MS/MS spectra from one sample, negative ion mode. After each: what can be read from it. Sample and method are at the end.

Spectrum(spectrumId=1, ce=30, precursorMz=459.2596, peakList=[(51.0302, 0.218), (59.0138, 1.000, "C2H3O2-"), (99.0452, 0.231, "C5H7O2-"), (315.3636, 0.223)])
Call: Ion formula C23H39O9-; adduct and structure open. This scan alone may not settle the call. The spectrum may be mixed. It comes off at 14.6 min.

Spectrum(spectrumId=2, ce=30, precursorMz=447.2234, precursorCharge="1-", peakList=[(59.0140, 1.000, "C2H3O2-"), (75.0781, 0.292), (87.0091, 0.323, "C3H3O3-"), (181.8268, 0.322), (292.8521, 0.284), (408.6907, 0.303)])
Call: Ion formula probably C21H35O10-. It comes off at 14.5 min.

Spectrum(spectrumId=3, ce=30, precursorMz=275.1498, precursorCharge="1-", peakList=[(59.0136, 0.753, "C2H3O2-"), (87.0088, 0.340, "C3H3O3-"), (194.8007, 0.351), (275.1509, 1.000, "C13H23O6- (precursor)")])
Call: Ion formula probably C13H23O6-. It comes off at 14.6 min.

Spectrum(spectrumId=4, ce=30, precursorMz=389.1813, peakList=[(59.0138, 1.000, "C2H3O2-"), (84.0914, 0.042), (140.0043, 0.037), (299.7211, 0.040), (312.1385, 0.042), (369.2832, 0.048)])
Call: Ion formula probably C18H29O9-. The spectrum may be mixed. It comes off at 14.6 min.

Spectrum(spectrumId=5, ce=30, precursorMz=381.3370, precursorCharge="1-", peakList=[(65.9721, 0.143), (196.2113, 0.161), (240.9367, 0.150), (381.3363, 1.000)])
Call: Ion formula probably C24H45O3-. This scan alone may not settle the call. The spectrum may be mixed. It comes off at 14.6 min.

Spectrum(spectrumId=6, ce=30, precursorMz=477.2337, precursorCharge="1-", peakList=[(57.0347, 0.191, "C3H5O-"), (59.0138, 1.000, "C2H3O2-"), (99.0456, 0.190, "C5H7O2-"), (113.0615, 0.204, "C6H9O2-"), (220.9173, 0.127)])
Call: Ion formula probably C22H37O11-. The spectrum may be mixed. It comes off at 14.6 min.

Spectrum(spectrumId=7, ce=30, precursorMz=768.5542, precursorCharge="1-", peakList=[(157.1834, 0.103), (208.0033, 0.097), (279.2326, 1.000, "C18H31O2-"), (280.2376, 0.164), (307.2644, 0.134, "C20H35O2-"), (309.2809, 0.271), (477.1425, 0.104)])
Call: A weak lead: PE 38:3, C43H80NO8P, [M-H]-. It comes off at 14.6 min.

Spectrum(spectrumId=8, ce=30, precursorMz=283.1550, peakList=[(57.0345, 1.000, "C3H5O-"), (59.0138, 0.592, "C2H3O2-"), (83.0502, 0.666, "C5H7O-"), (188.7952, 0.516), (201.0248, 0.537), (283.1568, 0.702, "C15H23O5- (precursor)")])
Call: Ion formula probably C15H23O5-. This scan alone may not settle the call. The spectrum may be mixed. It comes off at 14.6 min.

Spectrum(spectrumId=9, ce=30, precursorMz=387.2021, peakList=[(59.0139, 1.000, "C2H3O2-"), (99.0454, 0.177, "C5H7O2-"), (143.0730, 0.266), (387.2001, 0.443, "C19H31O8- (precursor)")])
Call: Ion formula probably C19H31O8-. The spectrum may be mixed. It comes off at 14.5 min.

Spectrum(spectrumId=10, ce=30, precursorMz=253.1444, peakList=[(67.9589, 0.166), (80.0694, 0.197), (209.1548, 1.000, "C13H21O2-")])
Call: Ion C14H21O4-, likely [M-H]- of C14H22O4; structure open. The spectrum may be mixed. It comes off at 14.6 min.
Chance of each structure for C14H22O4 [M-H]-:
  C=C1C(=O)OC(CCCCCCCC)C1C(=O)O, p=0.26
  4-methyl-2-octyl-5-oxo-2H-furan-3-carboxylic acid, CCCCCCCCC1OC(=O)C(C)=C1C(=O)O, p=0.03
  none of these, p=0.71

Spectrum(spectrumId=11, ce=30, precursorMz=255.0872, peakList=[(87.0086, 1.000, "C3H3O3-"), (250.1102, 0.598)])
Call: Ion formula probably C12H15O6-. This scan alone may not settle the call. The spectrum may be mixed. It comes off at 14.5 min.

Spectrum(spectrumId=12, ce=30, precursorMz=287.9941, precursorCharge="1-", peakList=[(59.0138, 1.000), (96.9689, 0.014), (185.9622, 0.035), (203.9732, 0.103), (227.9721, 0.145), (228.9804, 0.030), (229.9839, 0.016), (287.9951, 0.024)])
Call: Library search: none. Tentative formulas, best first: C8H8N3O5P2- (score 0.41, explains 65%). It comes off at 14.6 min.

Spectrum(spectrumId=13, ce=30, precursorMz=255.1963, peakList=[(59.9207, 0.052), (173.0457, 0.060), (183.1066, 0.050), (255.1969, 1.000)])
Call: Ion formula C15H27O3-; adduct and structure open. This scan alone may not settle the call. The spectrum may be mixed. It comes off at 14.6 min.

Spectrum(spectrumId=14, ce=30, precursorMz=403.1969, precursorCharge="1-", peakList=[(59.0138, 1.000, "C2H3O2-"), (87.0086, 0.260, "C3H3O3-"), (94.8951, 0.195), (99.0459, 0.213, "C5H7O2-"), (113.0609, 0.371, "C6H9O2-"), (403.1974, 0.302, "C19H31O9- (precursor)")])
Call: Ion formula probably C19H31O9-. The spectrum may be mixed. It comes off at 14.6 min.

Spectrum(spectrumId=15, ce=30, precursorMz=299.1498, peakList=[(59.0139, 1.000, "C2H3O2-"), (87.0087, 0.663, "C3H3O3-"), (125.0608, 0.402, "C7H9O2-"), (143.0721, 0.339, "C7H11O3-"), (217.0040, 0.686), (281.2126, 0.392), (299.1487, 0.976, "C15H23O6- (precursor)")])
Call: Ion formula probably C15H23O6-. This scan alone may not settle the call. The spectrum may be mixed. It comes off at 14.6 min.

Spectrum(spectrumId=16, ce=30, precursorMz=445.2075, peakList=[(57.0345, 0.270, "C3H5O-"), (59.0139, 1.000, "C2H3O2-"), (90.9246, 0.202), (94.9904, 0.201), (372.3755, 0.207)])
Call: Ion formula probably C21H33O10-. This scan alone may not settle the call. The spectrum may be mixed. It comes off at 14.6 min.

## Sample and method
Organism or sample type: Caenorhabditis elegans
Mass spectrometer: Thermo Orbitrap ID-X Tribrid
Study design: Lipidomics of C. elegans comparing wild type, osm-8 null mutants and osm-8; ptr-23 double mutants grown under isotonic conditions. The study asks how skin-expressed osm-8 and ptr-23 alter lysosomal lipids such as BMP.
Run details: method: negative mode lipidomics, C18; medium: NGM plates with OP50, 51 mM NaCl; time: day 1 adult; material: whole worms (day 1 adults); genotype: osm-8(dr170) mutant
Study: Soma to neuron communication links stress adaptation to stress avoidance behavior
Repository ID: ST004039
